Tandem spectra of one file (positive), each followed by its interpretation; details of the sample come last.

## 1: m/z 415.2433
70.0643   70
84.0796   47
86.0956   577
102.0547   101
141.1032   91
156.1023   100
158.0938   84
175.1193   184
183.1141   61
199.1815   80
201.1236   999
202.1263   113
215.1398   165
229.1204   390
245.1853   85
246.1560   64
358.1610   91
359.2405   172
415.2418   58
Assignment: Low-mass fragments fit 156.1023 C8H14NO2+, 102.0547 C4H8NO2+, 86.0956 C5H12N+, 70.0643 C4H8N+. No formula scored well. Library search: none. Eluted at 4.9 min.

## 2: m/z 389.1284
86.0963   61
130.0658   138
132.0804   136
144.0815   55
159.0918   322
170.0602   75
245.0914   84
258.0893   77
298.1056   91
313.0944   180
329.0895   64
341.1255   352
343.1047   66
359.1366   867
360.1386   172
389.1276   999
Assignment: Neutral losses: CH4S to 341.1255. Low-mass fragments fit 132.0804 C9H10N+, 86.0963 C5H12N+. No formula scored well. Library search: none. Eluted at 5.7 min.

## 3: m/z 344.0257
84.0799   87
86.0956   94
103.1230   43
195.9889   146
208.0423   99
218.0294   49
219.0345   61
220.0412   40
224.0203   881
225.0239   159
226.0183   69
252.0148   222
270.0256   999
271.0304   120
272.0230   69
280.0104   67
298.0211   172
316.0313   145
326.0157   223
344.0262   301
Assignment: Neutral losses: C2H2O3 to 270.0256. Formula candidates: C9H12N3NaO8P+, score 0.52; C13H14NO6S2+, score 0.47. Top candidate: [M+Na]+ of C9H12N3O8P. Under C9H12N3NaO8P+: fragments: 326.0157 C9H10N3NaO7P+, 316.0313 C8H12N3NaO7P+, 84.0799 C5H10N+. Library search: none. Eluted at 6.2 min.

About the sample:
Species: Burkholderia cenocepacia
Mass spectrometer: impact II
Sample: method: positive mode, impact II; strain: J2315; medium: synthetic CF sputum medium (SCFM2); genotype: wild type
Data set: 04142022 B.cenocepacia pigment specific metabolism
